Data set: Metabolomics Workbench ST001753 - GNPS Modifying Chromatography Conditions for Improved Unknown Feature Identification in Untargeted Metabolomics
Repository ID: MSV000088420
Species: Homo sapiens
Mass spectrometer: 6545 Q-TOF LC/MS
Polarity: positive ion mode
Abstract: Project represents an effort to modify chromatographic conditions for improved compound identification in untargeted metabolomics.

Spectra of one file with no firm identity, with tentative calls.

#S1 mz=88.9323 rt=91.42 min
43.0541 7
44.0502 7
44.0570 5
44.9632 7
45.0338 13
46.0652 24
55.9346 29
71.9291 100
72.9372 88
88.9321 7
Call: Reads as inorganic or metal-containing ion.

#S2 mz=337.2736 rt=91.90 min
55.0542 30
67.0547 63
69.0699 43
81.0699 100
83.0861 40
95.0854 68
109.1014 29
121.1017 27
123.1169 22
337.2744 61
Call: Tentatively the lipid MG 18:2 (C21H38O4, [M+H-H2O]+).

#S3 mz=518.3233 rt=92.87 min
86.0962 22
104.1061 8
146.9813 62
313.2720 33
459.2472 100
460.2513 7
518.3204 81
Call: Mass differences fit C3H9N to 459.2472. Probably LPC 16:0, C24H50NO7P, as [M+Na]+.

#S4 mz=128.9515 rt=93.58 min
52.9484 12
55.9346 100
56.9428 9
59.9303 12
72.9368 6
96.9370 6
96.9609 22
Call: Reads as inorganic or metal-containing ion.

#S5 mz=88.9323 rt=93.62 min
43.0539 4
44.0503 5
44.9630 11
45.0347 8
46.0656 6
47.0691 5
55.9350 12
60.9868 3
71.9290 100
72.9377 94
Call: Reads as inorganic or metal-containing ion.

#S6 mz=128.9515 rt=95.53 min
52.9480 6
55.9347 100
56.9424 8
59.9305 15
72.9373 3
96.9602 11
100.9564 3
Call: Reads as inorganic or metal-containing ion.

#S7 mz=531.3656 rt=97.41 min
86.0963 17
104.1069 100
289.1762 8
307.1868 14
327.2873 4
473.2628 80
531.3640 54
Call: By mass alone: 104.1069 C5H14NO+, 86.0963 C5H12N+. Often a marker: 104.1069 (choline), 86.0963 (leucine or isoleucine immonium); isomers are possible.

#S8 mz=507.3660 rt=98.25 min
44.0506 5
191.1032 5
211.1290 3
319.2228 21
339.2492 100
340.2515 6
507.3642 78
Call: Unassigned.

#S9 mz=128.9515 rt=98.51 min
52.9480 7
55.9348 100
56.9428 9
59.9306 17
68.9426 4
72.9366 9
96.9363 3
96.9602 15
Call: Reads as inorganic or metal-containing ion.

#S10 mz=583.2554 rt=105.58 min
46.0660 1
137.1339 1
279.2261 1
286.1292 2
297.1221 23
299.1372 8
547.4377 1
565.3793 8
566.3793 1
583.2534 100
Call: C33H35N4O6+; most likely C33H34N4O6 as [M+H]+. No structure assigned.
Possible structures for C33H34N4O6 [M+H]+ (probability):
  C=CC1=C(C)C(=O)NC1=Cc1[nH]c(Cc2[nH]c3c(c2CCC(=O)O)C(C)C2=C(C=C)C(=O)NC2=C3)c(CCC(=O)O)c1C 23%
  COc1cn2c(c(Cc3c4n(cc(OC)c3=O)-c3c(ccnc3CC(C)C)C4O)c1=O)C(=O)c1ccnc(CC(C)C)c1-2 (in silico) 4%
  COC(=O)C(Cc1ccc(Oc2ccc(C#N)cc2)cc1)NC(=O)C(Cc1c[nH]c2ccccc12)NC(=O)OC(C)(C)C 3%
  something else 70%

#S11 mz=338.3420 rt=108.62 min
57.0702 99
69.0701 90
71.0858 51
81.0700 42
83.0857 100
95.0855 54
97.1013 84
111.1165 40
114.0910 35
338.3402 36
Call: Fragments: 97.1013 C7H13+, 95.0855 C7H11+, 83.0857 C6H11+, 71.0858 C5H11+, 69.0701 C5H9+, 57.0702 C4H9+. C22H44NO+; most likely C22H43NO as [M+H]+. No structure assigned. Likely class: Fatty Acyls.

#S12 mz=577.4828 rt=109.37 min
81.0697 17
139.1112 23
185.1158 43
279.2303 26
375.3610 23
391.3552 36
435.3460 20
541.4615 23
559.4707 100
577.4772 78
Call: Mass differences fit H2O to 559.4707, 2 H2O to 541.4615. By mass alone: 81.0697 C6H9+.

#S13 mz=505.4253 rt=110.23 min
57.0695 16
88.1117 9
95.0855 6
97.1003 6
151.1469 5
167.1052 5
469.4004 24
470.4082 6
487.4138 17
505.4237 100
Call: Mass differences fit H2O to 487.4138. Main product ions: 487.4138 C32H55O3+, 151.1469 C11H19+, 97.1003 C7H13+, 95.0855 C7H11+, 57.0695 C4H9+. Best ion formula, uncertain: C32H57O4+.

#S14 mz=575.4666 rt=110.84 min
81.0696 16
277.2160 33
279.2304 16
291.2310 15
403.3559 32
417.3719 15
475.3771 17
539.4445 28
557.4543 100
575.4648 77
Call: Mass differences fit H2O to 557.4543, 2 H2O to 539.4445. Best ion formula, uncertain: C36H63O5+. This scan alone may not settle the call.

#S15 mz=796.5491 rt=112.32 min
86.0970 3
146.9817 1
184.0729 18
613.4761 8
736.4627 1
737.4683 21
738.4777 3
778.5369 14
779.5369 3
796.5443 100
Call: Mass differences fit H2O to 778.5369. By mass alone: 86.0970 C5H12N+. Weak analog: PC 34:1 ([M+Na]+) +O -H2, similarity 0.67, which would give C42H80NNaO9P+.
